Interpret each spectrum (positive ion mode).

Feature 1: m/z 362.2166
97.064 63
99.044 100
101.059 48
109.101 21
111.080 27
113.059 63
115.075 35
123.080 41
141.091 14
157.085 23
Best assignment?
C17H32NO7+; most likely C17H28O7 as [M+NH4]+. No structure assigned. (p = 0.78). Eluted at 371 s.
Peaks:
m/z 97.064 C6H9O+
m/z 99.044 C5H7O2+
m/z 101.059 C5H9O2+
m/z 109.101 C8H13+
m/z 111.080 C7H11O+
m/z 113.059 C6H9O2+
m/z 115.075 C6H11O2+
m/z 123.080 C8H11O+
m/z 141.091 C8H13O2+
m/z 157.085 C8H13O3+

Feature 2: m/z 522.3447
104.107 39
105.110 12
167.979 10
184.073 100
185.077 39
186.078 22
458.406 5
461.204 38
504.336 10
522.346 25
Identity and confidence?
Likely the lipid LPC 18:2 (C26H50NO7P, [M+H]+). The selected precursor is its M+2 isotope peak. (p = 0.72). Eluted at 422 s.

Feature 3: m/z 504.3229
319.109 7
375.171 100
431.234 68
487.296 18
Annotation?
Best ion formula, uncertain: C29H47NO4P+. (p = 0.59). Eluted at 366 s.
Structure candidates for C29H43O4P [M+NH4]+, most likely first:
CC(C)(C)c1cc2c(c(C(C)(C)C)c1)OP(=O)(O)Oc1c(cc(C(C)(C)C)cc1C(C)(C)C)C2, p=0.47
something else, p=0.53
Peaks:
m/z 319.109 C17H20O4P+ (loss of C12H27N)
m/z 375.171 C21H28O4P+ (loss of C8H19N)
m/z 431.234 C25H36O4P+ (loss of C4H11N)
m/z 487.296 C29H44O4P+ (loss of NH3)

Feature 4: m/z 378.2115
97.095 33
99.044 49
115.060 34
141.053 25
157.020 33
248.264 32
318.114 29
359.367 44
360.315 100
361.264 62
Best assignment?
Best ion formula, uncertain: C17H32NO8+. A better scan would help confirm this. Some main peaks are unassigned, so the spectrum may be mixed. Eluted at 418 s.

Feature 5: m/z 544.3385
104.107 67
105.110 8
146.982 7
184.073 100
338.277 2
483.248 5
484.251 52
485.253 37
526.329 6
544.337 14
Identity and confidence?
Likely the lipid LPC 20:4 (C28H50NO7P, [M+H]+). (p = 0.75). Eluted at 416 s.
Peaks:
m/z 104.107 C5H14NO+
m/z 184.073 C5H15NO4P+
m/z 526.329 C28H49NO6P+ (loss of H2O)
m/z 544.337 C28H51NO7P+ (precursor)

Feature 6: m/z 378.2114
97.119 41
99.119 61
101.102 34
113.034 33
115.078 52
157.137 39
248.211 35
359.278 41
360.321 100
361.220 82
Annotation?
Small ions: 113.034 C4H5N2O2+. No confident formula. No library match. Eluted at 377 s.

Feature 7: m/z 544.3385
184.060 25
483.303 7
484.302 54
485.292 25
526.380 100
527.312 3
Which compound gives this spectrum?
Best ion formula, uncertain: C28H51NO7P+. A better scan would help confirm this. Some main peaks are unassigned, so the spectrum may be mixed. Eluted at 416 s.

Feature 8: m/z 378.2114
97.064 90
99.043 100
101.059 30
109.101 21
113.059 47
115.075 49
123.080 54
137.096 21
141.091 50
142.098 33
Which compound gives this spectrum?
Best ion formula, uncertain: C17H32NO8+. This spectrum alone may not be enough to confirm it. (p = 0.53). Eluted at 377 s.
Peaks:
m/z 97.064 C6H9O+
m/z 99.043 C5H7O2+
m/z 101.059 C5H9O2+
m/z 109.101 C8H13+
m/z 113.059 C6H9O2+
m/z 115.075 C6H11O2+
m/z 123.080 C8H11O+
m/z 137.096 C9H13O+
m/z 141.091 C8H13O2+

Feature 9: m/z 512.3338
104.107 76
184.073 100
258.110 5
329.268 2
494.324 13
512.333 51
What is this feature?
Tentatively the lipid LPC 16:0;O (C24H50NO8P, [M+H]+). (p = 0.97). Eluted at 402 s.
Peaks:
m/z 104.107 C5H14NO+
m/z 184.073 C5H15NO4P+
m/z 258.110 C8H21NO6P+
m/z 494.324 C24H49NO7P+ (loss of H2O)
m/z 512.333 C24H51NO8P+ (precursor)

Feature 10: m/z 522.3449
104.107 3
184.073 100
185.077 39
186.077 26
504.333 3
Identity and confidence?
Tentatively the lipid LPC 18:2 (C26H50NO7P, [M+H]+). The selected precursor is its M+2 isotope peak. (p = 0.58). Eluted at 400 s.

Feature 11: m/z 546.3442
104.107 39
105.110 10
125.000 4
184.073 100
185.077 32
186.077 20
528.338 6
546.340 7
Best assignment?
Tentatively the lipid LPC 20:4 (C28H50NO7P, [M+H]+). The selected precursor is its M+2 isotope peak. (p = 0.56). Eluted at 412 s.

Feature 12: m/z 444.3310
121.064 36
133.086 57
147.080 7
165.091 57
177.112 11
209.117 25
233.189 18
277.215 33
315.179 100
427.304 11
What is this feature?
Likely CC(C)(C)CC(C)(C)c1ccc(OCCOCCOCCOCCOCCO)cc1 (C24H42O6, [M+NH4]+). Likely class: Benzene and substituted derivatives. (p = 0.71). Eluted at 380 s.
Structure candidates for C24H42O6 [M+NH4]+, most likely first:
CC(C)(C)CC(C)(C)c1ccc(OCCOCCOCCOCCOCCO)cc1, p=0.71
CCCCCC(C)(C)c1ccc(OCCOCCOCCOCCOCCO)cc1, p=0.04
something else, p=0.25
Peaks:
m/z 121.064 C8H9O+
m/z 147.080 C10H11O+
m/z 165.091 C10H13O2+
m/z 209.117 C12H17O3+
m/z 233.189 C16H25O+ (*CCOc1ccc(C(C)(C)CC(C)(C)C)cc1)
m/z 315.179 C16H27O6+ (*c1ccc(OCCOCCOCCOCCOCCO)cc1)
m/z 427.304 C24H43O6+ (loss of NH3)

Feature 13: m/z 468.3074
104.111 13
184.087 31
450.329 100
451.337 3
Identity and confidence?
Composition C22H47NO7P+; not identified further. A better scan would help confirm this. Some main peaks are unassigned, so the spectrum may be mixed. Eluted at 383 s.

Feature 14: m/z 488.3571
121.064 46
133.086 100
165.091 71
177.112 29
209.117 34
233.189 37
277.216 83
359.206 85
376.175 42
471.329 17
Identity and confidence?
Likely CC(C)(C)CC(C)(C)c1ccc(OCCOCCOCCOCCOCCOCCO)cc1 (C26H46O7, [M+NH4]+). Likely class: Benzene and substituted derivatives. (p = 0.72). Eluted at 374 s.
Structure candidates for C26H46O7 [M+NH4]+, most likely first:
CC(C)(C)CC(C)(C)c1ccc(OCCOCCOCCOCCOCCOCCO)cc1, p=0.72
something else, p=0.28
Peaks:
m/z 121.064 C8H9O+
m/z 165.091 C10H13O2+
m/z 209.117 C12H17O3+
m/z 233.189 C16H25O+ (*CCOc1ccc(C(C)(C)CC(C)(C)C)cc1)
m/z 359.206 C18H31O7+ (*c1ccc(OCCOCCOCCOCCOCCOCCO)cc1)
m/z 471.329 C26H47O7+ (loss of NH3)

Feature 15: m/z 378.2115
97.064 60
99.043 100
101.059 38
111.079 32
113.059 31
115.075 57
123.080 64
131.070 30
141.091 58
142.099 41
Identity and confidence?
Best ion formula, uncertain: C17H32NO8+. This spectrum alone may not be enough to confirm it. (p = 0.53). Eluted at 397 s.
Peaks:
m/z 97.064 C6H9O+
m/z 99.043 C5H7O2+
m/z 101.059 C5H9O2+
m/z 111.079 C7H11O+
m/z 113.059 C6H9O2+
m/z 115.075 C6H11O2+
m/z 123.080 C8H11O+
m/z 131.070 C6H11O3+
m/z 141.091 C8H13O2+

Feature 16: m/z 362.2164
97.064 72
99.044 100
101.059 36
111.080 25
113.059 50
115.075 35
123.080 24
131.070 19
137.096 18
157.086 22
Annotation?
C17H32NO7+; most likely C17H28O7 as [M+NH4]+. No structure assigned. (p = 0.80). Eluted at 380 s.
Peaks:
m/z 97.064 C6H9O+
m/z 99.044 C5H7O2+
m/z 101.059 C5H9O2+
m/z 111.080 C7H11O+
m/z 113.059 C6H9O2+
m/z 115.075 C6H11O2+
m/z 123.080 C8H11O+
m/z 131.070 C6H11O3+
m/z 137.096 C9H13O+
m/z 157.086 C8H13O3+

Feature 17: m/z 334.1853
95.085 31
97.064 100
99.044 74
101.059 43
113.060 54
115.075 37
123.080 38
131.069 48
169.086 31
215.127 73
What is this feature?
Best ion formula, uncertain: C15H28NO7+. This spectrum alone may not be enough to confirm it. (p = 0.79). Eluted at 394 s.
Peaks:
m/z 95.085 C7H11+
m/z 97.064 C6H9O+
m/z 99.044 C5H7O2+
m/z 101.059 C5H9O2+
m/z 113.060 C6H9O2+
m/z 115.075 C6H11O2+
m/z 123.080 C8H11O+
m/z 131.069 C6H11O3+
m/z 169.086 C9H13O3+ (loss of C6H15NO4)
m/z 215.127 C11H19O4+ (loss of C4H9NO3)

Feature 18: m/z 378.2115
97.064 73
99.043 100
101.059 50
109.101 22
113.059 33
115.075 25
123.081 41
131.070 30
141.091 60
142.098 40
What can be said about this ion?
Best ion formula, uncertain: C17H32NO8+. A better scan would help confirm this. (p = 0.71). Eluted at 417 s.
Peaks:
m/z 97.064 C6H9O+
m/z 99.043 C5H7O2+
m/z 101.059 C5H9O2+
m/z 109.101 C8H13+
m/z 113.059 C6H9O2+
m/z 115.075 C6H11O2+
m/z 123.081 C8H11O+
m/z 131.070 C6H11O3+
m/z 141.091 C8H13O2+

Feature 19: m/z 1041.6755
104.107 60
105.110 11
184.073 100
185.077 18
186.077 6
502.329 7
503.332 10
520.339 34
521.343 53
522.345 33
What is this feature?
Best ion formula, uncertain: C52H101N2O14P2+. The selected precursor is its M+2 isotope peak. (p = 0.74). Eluted at 414 s.

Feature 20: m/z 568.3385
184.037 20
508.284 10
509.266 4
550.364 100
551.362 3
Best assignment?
Composition C30H51NO7P+; not identified further. A better scan would help confirm this. Some main peaks are unassigned, so the spectrum may be mixed. Eluted at 402 s.

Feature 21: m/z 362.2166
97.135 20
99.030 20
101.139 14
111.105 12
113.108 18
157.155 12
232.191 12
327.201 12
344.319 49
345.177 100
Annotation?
Composition C17H32NO7+; not identified further. A better scan would help confirm this. Eluted at 408 s.

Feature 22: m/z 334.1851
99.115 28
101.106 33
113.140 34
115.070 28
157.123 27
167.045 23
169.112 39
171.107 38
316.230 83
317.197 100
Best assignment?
Composition C15H28NO7+; not identified further. A better scan would help confirm this. Some main peaks are unassigned, so the spectrum may be mixed. Eluted at 383 s.

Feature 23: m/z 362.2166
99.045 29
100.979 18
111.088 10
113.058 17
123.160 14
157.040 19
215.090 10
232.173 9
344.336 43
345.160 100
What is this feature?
Composition C17H32NO7+; not identified further. A better scan would help confirm this. Some main peaks are unassigned, so the spectrum may be mixed. Eluted at 372 s.

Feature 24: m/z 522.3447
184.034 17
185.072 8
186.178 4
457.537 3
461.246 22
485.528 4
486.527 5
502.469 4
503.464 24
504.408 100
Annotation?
Best ion formula, uncertain: C26H51NO7P+. The selected precursor is its M+2 isotope peak. Eluted at 422 s.

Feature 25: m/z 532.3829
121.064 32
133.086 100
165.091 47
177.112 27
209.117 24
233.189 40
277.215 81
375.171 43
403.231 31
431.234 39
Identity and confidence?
Likely CC(C)(C)CC(C)(C)c1ccc(OCCOCCOCCOCCOCCOCCOCCO)cc1 (C28H50O8, [M+NH4]+). Likely class: Benzene and substituted derivatives. (p = 0.73). Eluted at 366 s.
Structure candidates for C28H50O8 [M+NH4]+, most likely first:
CC(C)(C)CC(C)(C)c1ccc(OCCOCCOCCOCCOCCOCCOCCO)cc1, p=0.73
something else, p=0.27
Peaks:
m/z 121.064 C8H9O+
m/z 165.091 C10H13O2+
m/z 209.117 C12H17O3+
m/z 233.189 C16H25O+ (*CCOc1ccc(C(C)(C)CC(C)(C)C)cc1)
m/z 277.215 C18H29O2+ (*CCOCCOc1ccc(C(C)(C)CC(C)(C)C)cc1)
m/z 403.231 C20H35O8+ (*c1ccc(OCCOCCOCCOCCOCCOCCOCCO)cc1)

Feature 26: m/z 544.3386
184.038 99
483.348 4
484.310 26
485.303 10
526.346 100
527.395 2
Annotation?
Composition C28H51NO7P+; not identified further. A better scan would help confirm this. Some main peaks are unassigned, so the spectrum may be mixed. Eluted at 399 s.

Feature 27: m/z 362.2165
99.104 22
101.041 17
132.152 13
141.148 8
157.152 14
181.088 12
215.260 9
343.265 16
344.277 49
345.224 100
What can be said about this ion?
Composition C17H32NO7+; not identified further. A better scan would help confirm this. Eluted at 390 s.

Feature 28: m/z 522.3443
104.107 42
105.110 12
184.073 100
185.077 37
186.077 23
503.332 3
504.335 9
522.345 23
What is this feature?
Tentatively the lipid LPC 18:2 (C26H50NO7P, [M+H]+). The selected precursor is its M+2 isotope peak. (p = 0.61). Eluted at 410 s.

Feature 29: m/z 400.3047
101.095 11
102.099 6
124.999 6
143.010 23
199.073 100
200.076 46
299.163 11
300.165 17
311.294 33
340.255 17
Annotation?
Best ion formula, uncertain: C22H42NO5+. A better scan would help confirm this. Eluted at 378 s.

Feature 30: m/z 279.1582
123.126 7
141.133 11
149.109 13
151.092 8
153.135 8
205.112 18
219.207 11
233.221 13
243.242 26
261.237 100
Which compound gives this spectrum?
Composition C16H23O4+; not identified further. A better scan would help confirm this. Some main peaks are unassigned, so the spectrum may be mixed. Eluted at 364 s.

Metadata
Acquired on: LTQ Velos ETD
Run type: pooled QC
Method: LC-MS/MS lipidomics positive mode
Data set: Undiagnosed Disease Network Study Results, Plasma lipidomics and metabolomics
